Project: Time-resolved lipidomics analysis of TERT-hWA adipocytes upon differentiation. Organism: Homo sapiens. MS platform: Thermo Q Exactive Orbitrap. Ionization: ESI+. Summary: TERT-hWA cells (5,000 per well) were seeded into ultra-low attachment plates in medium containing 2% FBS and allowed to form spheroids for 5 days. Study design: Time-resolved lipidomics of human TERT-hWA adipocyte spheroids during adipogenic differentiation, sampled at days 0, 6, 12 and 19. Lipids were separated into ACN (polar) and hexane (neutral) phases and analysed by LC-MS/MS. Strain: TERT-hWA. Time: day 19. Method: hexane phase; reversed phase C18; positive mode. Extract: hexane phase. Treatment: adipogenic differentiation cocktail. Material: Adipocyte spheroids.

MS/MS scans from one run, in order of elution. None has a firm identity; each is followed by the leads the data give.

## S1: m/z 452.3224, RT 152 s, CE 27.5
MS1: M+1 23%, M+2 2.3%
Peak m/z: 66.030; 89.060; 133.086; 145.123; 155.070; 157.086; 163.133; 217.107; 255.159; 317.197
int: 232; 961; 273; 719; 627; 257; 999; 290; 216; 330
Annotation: [M+NH4]+ of C22H42O8, probably Bis[2-(2-butoxyethoxy)ethyl] hexandioate, CCCCOCCOCCOC(=O)CCCCC(=O)OCCOCCOCCCC.
Candidates for C22H42O8 [M+NH4]+, with the chance of each: Bis[2-(2-butoxyethoxy)ethyl] hexandioate, CCCCOCCOCCOC(=O)CCCCC(=O)OCCOCCOCCCC: 0.71 | not listed: 0.29
Peak formulas, by exact mass: 89.060 = C4H9O2+ | 133.086 = C6H13O3+ | 145.123 = C8H17O2+ (piece *CCOCCOCCCC) | 155.070 = C8H11O3+ | 157.086 = C8H13O3+ | 163.133 = C8H19O3+ (piece *OCCOCCOCCCC) | 217.107 = C10H17O5+

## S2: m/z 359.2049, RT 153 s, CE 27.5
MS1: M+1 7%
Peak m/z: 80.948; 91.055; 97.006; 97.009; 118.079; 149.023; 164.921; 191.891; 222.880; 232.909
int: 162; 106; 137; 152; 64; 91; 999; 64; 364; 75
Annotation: Tentative composition C21H28NO4+. The selected precursor is its M+1 isotope peak.

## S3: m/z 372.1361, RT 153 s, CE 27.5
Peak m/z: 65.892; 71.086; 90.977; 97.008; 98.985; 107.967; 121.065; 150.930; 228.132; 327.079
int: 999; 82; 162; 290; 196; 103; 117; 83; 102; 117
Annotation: Small ions: 121.065 C8H9O+. The spectrum may be mixed.

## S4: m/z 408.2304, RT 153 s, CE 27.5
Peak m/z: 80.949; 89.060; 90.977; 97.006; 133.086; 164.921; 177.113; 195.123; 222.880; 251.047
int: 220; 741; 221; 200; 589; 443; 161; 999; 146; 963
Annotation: Small ions: 133.086 C6H13O3+, 89.060 C4H9O2+. Possible markers: 133.086 (polyethylene glycol unit), 89.060 (polyethylene glycol unit). The spectrum may be mixed.

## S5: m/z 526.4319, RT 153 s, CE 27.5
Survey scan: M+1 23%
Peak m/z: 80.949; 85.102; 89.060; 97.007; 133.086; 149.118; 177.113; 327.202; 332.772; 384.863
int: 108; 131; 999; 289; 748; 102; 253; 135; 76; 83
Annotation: Likely formula C27H56O8 ([M+NH4]+, ion C27H60NO8+).
Candidates for C27H56O8 [M+NH4]+, with the chance of each: CCCCCCCCCCCCCOCCOCCOCCOCCOCCOCCOCCO: 0.27 | CC(C)CCCCCCCCCCOCCOCCOCCOCCOCCOCCOCCO: 0.07 | CCCCCCCCCCCC(C)OCCOCCOCCOCCOCCOCCOCCO (in silico): 0.04 | not listed: 0.62
Peak formulas, by exact mass: 85.102 = C6H13+ | 149.118 = C7H17O3+ | 327.202 = C14H31O8+

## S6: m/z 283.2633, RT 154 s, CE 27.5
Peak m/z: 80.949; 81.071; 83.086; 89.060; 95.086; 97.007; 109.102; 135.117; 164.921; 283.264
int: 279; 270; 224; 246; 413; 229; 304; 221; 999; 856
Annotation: Likely formula C18H34O2 ([M+H]+, ion C18H35O2+). The spectrum may be mixed.
Peak formulas, by exact mass: 81.071 = C6H9+ | 83.086 = C6H11+ | 95.086 = C7H11+ | 109.102 = C8H13+ | 135.117 = C10H15+ | 283.264 = precursor

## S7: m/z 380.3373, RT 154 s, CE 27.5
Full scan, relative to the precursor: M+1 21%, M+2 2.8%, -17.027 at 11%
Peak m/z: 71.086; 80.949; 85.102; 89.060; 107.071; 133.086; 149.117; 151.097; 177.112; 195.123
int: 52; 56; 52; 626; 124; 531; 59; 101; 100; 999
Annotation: [M+NH4]+ of C20H42O5; a weak lead is 3,6,9,12-Tetraoxatetracosan-1-ol, CCCCCCCCCCCCOCCOCCOCCOCCO or something close to it. Likely class: Organooxygen compounds.
Candidates for C20H42O5 [M+NH4]+, with the chance of each: 3,6,9,12-Tetraoxatetracosan-1-ol, CCCCCCCCCCCCOCCOCCOCCOCCO: 0.68 | 2-[2-[2-(2-dodecan-2-yloxyethoxy)ethoxy]ethoxy]ethanol, CCCCCCCCCCC(C)OCCOCCOCCOCCO: 0.09 | 2-[2-[2-(2-dodecan-3-yloxyethoxy)ethoxy]ethoxy]ethanol, CCCCCCCCCC(CC)OCCOCCOCCOCCO: 0.06 | not listed: 0.17
Peak formulas, by exact mass: 71.086 = C5H11+ | 85.102 = C6H13+ | 107.071 = C4H11O3+ | 149.117 = C7H17O3+ | 151.097 = C6H15O4+ | 195.123 = C8H19O5+

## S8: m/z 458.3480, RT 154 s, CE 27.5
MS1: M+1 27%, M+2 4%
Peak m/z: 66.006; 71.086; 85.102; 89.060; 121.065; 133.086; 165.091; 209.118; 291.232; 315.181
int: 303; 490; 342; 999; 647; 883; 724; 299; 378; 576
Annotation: [M+NH4]+ of C25H44O6; a weak lead is CCCCCCCCCc1ccc(OCCOCCOCCOCCOCCO)cc1 or something close to it.
Candidates for C25H44O6 [M+NH4]+, with the chance of each: CCCCCCC(C)(C)c1ccc(OCCOCCOCCOCCOCCO)cc1: 0.28 | CCCCCCCCCc1ccc(OCCOCCOCCOCCOCCO)cc1: 0.14 | not listed: 0.58
Peak formulas, by exact mass: 71.086 = C5H11+ | 85.102 = C6H13+ | 121.065 = C8H9O+ | 165.091 = C10H13O2+ | 209.118 = C12H17O3+ | 315.181 = C16H27O6+
